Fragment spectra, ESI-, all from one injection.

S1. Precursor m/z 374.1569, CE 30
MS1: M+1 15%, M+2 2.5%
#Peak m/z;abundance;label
96.0089;5991;C4H2NO2-
102.0557;554;C4H8NO2-
128.0351;9999;C5H6NO3-
129.1032;2956;C6H13N2O-
146.0456;2252;C5H8NO4-
182.0460;715;C8H8NO4-
226.0363;921;C9H8NO6-
226.1197;876;C10H16N3O3-
227.1037;608;C10H15N2O4-
314.1724;463;
356.1457;8715;C15H22N3O7- loss of H2O
356.1871;521;
357.1506;786;
374.1577;844;C15H24N3O8- (precursor)
[M-H]- of C15H25N3O8; a weak lead is Leu-Asp-Glu, CC(C)CC(N)C(=O)NC(CC(=O)O)C(=O)NC(CCC(=O)O)C(=O)O or something close to it. Elutes at 1.7 min.
Candidates for C15H25N3O8 [M-H]-, with the chance of each: Ile-Asp-Glu, CCC(C)C(N)C(=O)NC(CC(=O)O)C(=O)NC(CCC(=O)O)C(=O)O: 0.06; Leu-Asp-Glu, CC(C)CC(N)C(=O)NC(CC(=O)O)C(=O)NC(CCC(=O)O)C(=O)O: 0.06; something else: 0.88

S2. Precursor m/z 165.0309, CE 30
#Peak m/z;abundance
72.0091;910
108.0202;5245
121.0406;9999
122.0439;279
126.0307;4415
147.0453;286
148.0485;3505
Best ion formula, uncertain: C7H5N2O3-. This spectrum alone may not be enough to confirm it. The spectrum may be mixed. Elutes at 2.4 min.

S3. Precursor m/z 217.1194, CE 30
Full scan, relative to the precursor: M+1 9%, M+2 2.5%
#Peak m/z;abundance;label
73.0407;645;C2H5N2O-
87.0448;395;
128.0351;327;
129.0386;408;
129.1112;309;
130.0872;4194;C6H12NO2- loss of C3H5NO2
143.1188;1440;C7H15N2O- loss of C2H2O3
146.0468;293;
172.9905;474;
173.1012;451;
187.1086;9999;C8H15N2O3- loss of CH2O
188.1129;344;
199.1093;366;
217.1198;3708;C9H17N2O4- (precursor)
[M-H]- of C9H18N2O4; probably Serylleucine, CC(C)CC(NC(=O)C(N)CO)C(=O)O or a near isomer. Class: Carboxylic acids and derivatives. Elutes at 4.0 min.
Candidates for C9H18N2O4 [M-H]-, with the chance of each: Serylleucine, CC(C)CC(NC(=O)C(N)CO)C(=O)O: 0.19; Ser-Ile, CCC(C)C(NC(=O)C(N)CO)C(=O)O: 0.12; something else: 0.69

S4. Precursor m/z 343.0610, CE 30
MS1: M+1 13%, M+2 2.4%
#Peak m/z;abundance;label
71.0136;1047;C3H3O2-
114.0195;762;C4H4NO3-
115.0035;2798;C4H3O4-
124.0401;1215;C6H6NO2-
128.0175;622;C5H6NOS-
132.0301;2086;C4H6NO4-
139.0510;1263;C6H7N2O2-
150.0562;663;C8H8NO2-
156.0122;616;C6H6NO2S-
184.0431;969;C8H10NO2S-
193.0621;1075;C9H9N2O3-
227.0498;854;C9H11N2O3S-
300.1102;1337;
343.0605;9999;C13H15N2O7S- (precursor)
Best ion formula, uncertain: C13H15N2O7S-. Elutes at 4.3 min.

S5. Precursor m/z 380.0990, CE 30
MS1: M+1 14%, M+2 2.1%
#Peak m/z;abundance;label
59.0138;350;
61.9883;644;
69.0347;350;
97.0293;522;C5H5O2-
113.0247;420;C5H5O3-
125.0243;1586;C6H5O3-
128.0352;533;C5H6NO3-
136.0770;576;C8H10NO-
150.0558;479;C8H8NO2-
192.0666;2492;C10H10NO3-
236.0565;9999;C11H10NO5-
237.0596;364;
362.0881;5414;C17H16NO8- loss of H2O
380.0984;5844;C17H18NO9- (precursor)
Best ion formula, uncertain: C17H18NO9-. Elutes at 4.4 min.

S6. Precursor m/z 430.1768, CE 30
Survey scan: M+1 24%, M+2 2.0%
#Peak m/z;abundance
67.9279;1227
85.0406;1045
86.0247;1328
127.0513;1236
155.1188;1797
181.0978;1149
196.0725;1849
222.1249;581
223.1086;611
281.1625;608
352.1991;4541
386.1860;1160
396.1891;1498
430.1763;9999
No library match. Formula: undetermined. Precursor loses H2S to 396.1891, CO2 to 386.1860. Elutes at 4.5 min.

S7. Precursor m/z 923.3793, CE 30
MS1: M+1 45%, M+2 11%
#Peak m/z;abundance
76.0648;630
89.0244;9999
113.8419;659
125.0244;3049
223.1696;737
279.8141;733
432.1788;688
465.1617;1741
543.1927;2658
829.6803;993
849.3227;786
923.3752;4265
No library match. Formula: undetermined. Elutes at 4.5 min.

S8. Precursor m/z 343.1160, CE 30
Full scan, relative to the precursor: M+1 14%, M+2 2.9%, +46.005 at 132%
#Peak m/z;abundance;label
92.0505;1300;C6H6N-
106.0408;403;C5H4N3-
111.0313;1561;
134.0472;692;C5H4N5-
136.0403;2617;C7H6NO2-
148.0402;2179;C8H6NO2-
154.0329;293;
157.0770;686;C10H9N2-
163.0621;1505;C7H7N4O-
258.0882;3078;C13H12N3O3- loss of C2H3N3O
300.1099;9999;C14H14N5O3- loss of HNCO
300.1445;477;
301.1138;495;
343.1156;1301;C15H15N6O4- (precursor)
[M-H]- of C15H16N6O4; best candidate, uncertain: Nc1nc2c(c(=O)[nH]1)N(C=O)C(CNc1ccc(C(=O)O)cc1)CN2. Elutes at 4.5 min.
Candidates for C15H16N6O4 [M-H]-, with the chance of each: Nc1nc2c(c(=O)[nH]1)N(C=O)C(CNc1ccc(C(=O)O)cc1)CN2: 0.53; Nc1nc2c(c(=O)[nH]1)NC(CN(C=O)c1ccc(C(=O)O)cc1)CN2: 0.04; something else: 0.43

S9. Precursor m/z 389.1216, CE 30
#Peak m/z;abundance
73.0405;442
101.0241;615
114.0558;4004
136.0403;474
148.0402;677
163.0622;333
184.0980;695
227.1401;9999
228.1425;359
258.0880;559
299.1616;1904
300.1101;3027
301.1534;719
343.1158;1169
Ion formula C16H17N6O6-; adduct and structure open. This ion alone may not settle the call. The spectrum may be mixed. Elutes at 4.5 min.

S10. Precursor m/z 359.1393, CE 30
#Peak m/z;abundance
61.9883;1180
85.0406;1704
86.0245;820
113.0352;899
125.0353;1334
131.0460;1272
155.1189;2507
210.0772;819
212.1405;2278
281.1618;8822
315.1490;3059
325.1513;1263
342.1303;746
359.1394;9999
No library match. Formula: undetermined. Precursor loses H2S to 325.1513, CO2 to 315.1490. Elutes at 4.5 min.

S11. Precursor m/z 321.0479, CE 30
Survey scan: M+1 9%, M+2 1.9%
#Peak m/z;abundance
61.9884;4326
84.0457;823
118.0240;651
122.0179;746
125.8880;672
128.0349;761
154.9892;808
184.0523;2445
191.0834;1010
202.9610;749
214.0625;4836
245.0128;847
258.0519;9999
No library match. Formula: undetermined. Elutes at 4.7 min.

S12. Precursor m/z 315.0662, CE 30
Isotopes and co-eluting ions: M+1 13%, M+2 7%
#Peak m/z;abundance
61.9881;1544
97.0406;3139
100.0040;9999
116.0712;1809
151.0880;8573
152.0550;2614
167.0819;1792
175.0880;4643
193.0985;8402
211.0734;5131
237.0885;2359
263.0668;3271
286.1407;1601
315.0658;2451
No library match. Candidate ion formulas, none certain: C12H15N2O6S- 0.48. Elutes at 4.8 min.

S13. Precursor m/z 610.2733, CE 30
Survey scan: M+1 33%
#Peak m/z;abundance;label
96.0091;3322;C4H2NO2-
109.0168;1570;C5H3NO2-•
130.0873;3667;C6H12NO2-
166.0872;977;C9H12NO2-
179.0467;2807;C8H7N2O3-
179.0825;9999;C9H11N2O2-
210.0770;2149;C10H12NO4-
276.0983;1470;C13H14N3O4-
299.0873;887;
359.1356;1199;
390.1665;897;C19H24N3O6-
479.1774;1737;C21H27N4O9-
490.2300;1368;
610.2725;6855;C27H40N5O11- (precursor)
Best ion formula, uncertain: C27H40N5O11-. Elutes at 4.8 min.

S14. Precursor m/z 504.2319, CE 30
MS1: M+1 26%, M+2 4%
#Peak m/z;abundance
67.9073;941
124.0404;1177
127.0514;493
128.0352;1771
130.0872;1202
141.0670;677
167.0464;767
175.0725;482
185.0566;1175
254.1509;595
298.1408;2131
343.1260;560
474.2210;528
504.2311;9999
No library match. Formula: undetermined. Precursor loses CH2O to 474.2210. Elutes at 4.8 min.

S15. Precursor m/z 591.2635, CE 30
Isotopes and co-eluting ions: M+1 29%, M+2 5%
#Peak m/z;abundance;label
103.0510;369;C3H7N2O2-
128.0351;2298;C5H6NO3-
130.0871;898;C6H12NO2-
141.0665;453;C6H9N2O2-
167.0463;751;C7H7N2O3-
185.0561;1160;C7H9N2O4-
232.0937;398;C8H14N3O5-
254.1510;620;C12H20N3O3-
298.1408;2053;C13H20N3O5-
328.1517;594;C14H22N3O6-
531.2408;360;C21H35N6O10- loss of C2H4O2
561.2536;821;C22H37N6O11- loss of CH2O
573.2539;500;C23H37N6O11- loss of H2O
591.2630;9999;C23H39N6O12- (precursor)
Best ion formula, uncertain: C23H39N6O12-. Elutes at 4.8 min.

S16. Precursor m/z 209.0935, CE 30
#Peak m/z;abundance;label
50.0630;235;
59.0138;1106;C2H3O2-
66.0349;9618;C4H4N-
93.0346;1382;C6H5O-
94.0298;2097;C5H4NO-
121.0295;410;C7H5O2- loss of C3H8N2O
121.0657;1293;C8H9O- loss of C2H4N2O2
127.0935;232;
165.0557;9999;C9H9O3- loss of CH4N2
Best ion formula, uncertain: C10H13N2O3-. The spectrum may be mixed. Elutes at 5.0 min.

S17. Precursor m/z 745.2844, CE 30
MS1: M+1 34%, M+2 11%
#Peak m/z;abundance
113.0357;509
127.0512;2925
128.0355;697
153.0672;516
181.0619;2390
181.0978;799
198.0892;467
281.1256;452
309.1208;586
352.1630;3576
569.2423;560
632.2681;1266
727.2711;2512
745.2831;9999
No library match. Formula: undetermined. Precursor loses H2O to 727.2711. Elutes at 5.1 min.

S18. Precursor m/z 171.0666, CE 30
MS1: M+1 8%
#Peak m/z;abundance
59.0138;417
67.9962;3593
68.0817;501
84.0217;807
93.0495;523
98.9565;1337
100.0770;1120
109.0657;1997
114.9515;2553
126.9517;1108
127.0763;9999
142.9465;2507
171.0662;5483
Likely formula C8H12O4 ([M-H]-, ion C8H11O4-). Elutes at 5.1 min.

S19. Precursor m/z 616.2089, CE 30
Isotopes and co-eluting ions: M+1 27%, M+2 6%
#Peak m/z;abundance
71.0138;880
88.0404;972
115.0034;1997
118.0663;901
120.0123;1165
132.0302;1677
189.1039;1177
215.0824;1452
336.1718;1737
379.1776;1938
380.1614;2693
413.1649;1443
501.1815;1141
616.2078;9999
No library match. Formula: undetermined. Elutes at 5.4 min.

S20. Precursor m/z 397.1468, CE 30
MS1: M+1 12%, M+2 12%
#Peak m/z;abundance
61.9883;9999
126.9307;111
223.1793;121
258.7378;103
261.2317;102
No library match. Candidate ion formulas, none certain: C14H25N2O11- 0.60. Elutes at 5.4 min.

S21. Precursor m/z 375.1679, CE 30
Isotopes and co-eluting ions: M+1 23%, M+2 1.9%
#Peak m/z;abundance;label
61.9882;470;
88.0404;9027;C3H6NO2-
101.0719;1266;C4H9N2O-
113.0356;2149;C4H5N2O2-
116.0502;1351;C8H6N-
130.0872;523;C6H12NO2-
145.0616;374;C5H9N2O3-
157.0619;1150;C6H9N2O3-
158.0934;1125;C6H12N3O2-
202.0833;4074;C7H12N3O4-
242.0926;360;
246.1097;1016;C9H16N3O5-
331.1410;3347;C16H19N4O4- loss of C2H4O
375.1679;9999;C18H23N4O5- (precursor)
Likely formula C18H24N4O5 ([M-H]-, ion C18H23N4O5-). Elutes at 5.4 min.
Candidates for C18H24N4O5 [M-H]-, with the chance of each: CC(NC(=O)C(NC(=O)C(N)Cc1c[nH]c2ccccc12)C(C)O)C(=O)O: 0.34; CC(NC(=O)C(Cc1c[nH]c2ccccc12)NC(=O)C(N)C(C)O)C(=O)O: 0.16; something else: 0.50

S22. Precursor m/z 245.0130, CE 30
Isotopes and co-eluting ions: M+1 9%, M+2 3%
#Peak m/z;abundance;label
79.9573;776;
119.0501;1935;C8H7O-
121.0657;1723;C8H9O-
123.0810;233;
144.0473;172;
152.9958;334;
165.0556;6479;C9H9O3- loss of SO3
200.0192;184;
227.0711;283;
232.9262;201;
245.0125;9999;C9H9O6S- (precursor)
[M-H]- of C9H10O6S, probably 3-(3-Hydroxyphenyl)propionic acid sulfate, O=C(O)CCc1cccc(OS(=O)(=O)O)c1. Class: Phenylpropanoic acids. Elutes at 5.5 min.
Candidates for C9H10O6S [M-H]-, with the chance of each: 3-(3-Hydroxyphenyl)propionic acid sulfate, O=C(O)CCc1cccc(OS(=O)(=O)O)c1: 0.81; something else: 0.19

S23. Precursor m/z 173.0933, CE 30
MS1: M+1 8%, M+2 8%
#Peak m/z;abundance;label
54.2458;176;
64.1762;193;
69.7969;247;
74.7466;187;
79.7820;179;
88.6271;163;
90.6523;160;
97.4386;214;
111.0818;216;
130.0871;9999;C6H12NO2- loss of HNCO
131.0901;306;
132.2882;184;
Likely formula C7H14N2O3 ([M-H]-, ion C7H13N2O3-). Elutes at 5.5 min.
Candidates for C7H14N2O3 [M-H]-, with the chance of each: 2-(carbamoylamino)-3-methylpentanoic acid, CCC(C)C(NC(N)=O)C(=O)O: 0.26; 5-(carbamoylamino)-2-methylpentanoic acid, CC(CCCNC(N)=O)C(=O)O: 0.04; something else: 0.70

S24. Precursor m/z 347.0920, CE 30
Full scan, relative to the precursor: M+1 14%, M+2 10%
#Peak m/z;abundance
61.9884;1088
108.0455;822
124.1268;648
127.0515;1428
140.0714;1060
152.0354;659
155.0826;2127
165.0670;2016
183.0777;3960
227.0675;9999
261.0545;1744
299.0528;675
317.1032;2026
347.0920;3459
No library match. Candidate ion formulas, none certain: C13H19N2O7S- 0.87. Assuming C13H19N2O7S-: fragment formulas: 261.0545 C9H13N2O5S-, 227.0675 C9H11N2O5-, 183.0777 C8H11N2O3-, 165.0670 C8H9N2O2-, 155.0826 C7H11N2O2-, 152.0354 C7H6NO3-, 140.0714 C7H10NO2-, 127.0515 C5H7N2O2-, 108.0455 C6H6NO-. Elutes at 5.5 min.

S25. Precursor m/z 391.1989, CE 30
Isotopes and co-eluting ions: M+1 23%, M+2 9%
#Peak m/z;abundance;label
96.0090;2090;C4H2NO2-
98.0246;702;C4H4NO2-
109.0167;912;
113.0355;1385;C4H5N2O2-
118.0661;526;C8H8N-
129.1031;1712;C6H13N2O-
130.0871;1283;C6H12NO2-
147.0450;1844;C9H7O2-
164.0716;6196;C9H10NO2-
217.0972;997;C12H13N2O2-
226.1197;9999;C10H16N3O3-
244.0611;737;C13H10NO4-
374.1708;973;C19H24N3O5- loss of NH3
391.1992;6586;C19H27N4O5- (precursor)
Best ion formula, uncertain: C19H27N4O5-. Elutes at 5.6 min.

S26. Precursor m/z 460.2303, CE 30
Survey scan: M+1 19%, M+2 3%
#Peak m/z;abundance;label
61.9884;1041;
114.0559;9999;C5H8NO2-
166.0869;1086;C9H12NO2-
168.0301;417;C7H6NO4-
168.1029;2047;C9H14NO2-
171.1142;521;C8H15N2O2-
181.1352;339;
183.1141;357;
225.1254;679;
291.1580;271;
298.1765;437;C14H24N3O4-
340.1878;3637;C16H26N3O5-
345.1670;746;C15H25N2O7-
460.2317;8969;C20H34N3O9- (precursor)
Best ion formula, uncertain: C20H34N3O9-. This ion alone may not settle the call. Elutes at 5.7 min.

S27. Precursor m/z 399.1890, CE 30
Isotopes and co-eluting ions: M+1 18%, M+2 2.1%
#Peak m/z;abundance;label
88.0402;835;C3H6NO2-
127.0513;4360;C5H7N2O2-
130.0872;3056;C6H12NO2-
141.0670;535;C6H9N2O2-
157.1346;656;C8H17N2O-
167.0463;564;C7H7N2O3-
184.0727;662;C7H10N3O3-
194.0936;809;C9H12N3O2-
197.1294;645;C10H17N2O2-
201.1248;2068;C9H17N2O3-
238.0833;611;C10H12N3O4-
369.1779;6308;C16H25N4O6- loss of CH2O
381.1789;615;C17H25N4O6- loss of H2O
399.1884;9999;C17H27N4O7- (precursor)
Best ion formula, uncertain: C17H27N4O7-. Elutes at 5.7 min.

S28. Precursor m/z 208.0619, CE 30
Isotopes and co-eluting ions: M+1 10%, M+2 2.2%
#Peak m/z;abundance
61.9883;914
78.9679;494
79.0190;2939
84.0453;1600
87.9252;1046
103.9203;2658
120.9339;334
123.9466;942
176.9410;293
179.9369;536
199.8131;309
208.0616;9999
Best ion formula, uncertain: C10H10NO4-. Elutes at 5.8 min.

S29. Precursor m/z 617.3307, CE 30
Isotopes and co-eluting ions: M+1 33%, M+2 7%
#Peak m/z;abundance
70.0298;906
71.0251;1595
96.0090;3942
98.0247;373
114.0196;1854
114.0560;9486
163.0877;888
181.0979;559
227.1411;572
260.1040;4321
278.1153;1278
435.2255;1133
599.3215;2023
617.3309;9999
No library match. Formula: undetermined. Elutes at 6.0 min.

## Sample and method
MS platform: Thermo Scientific Q Exactive Plus
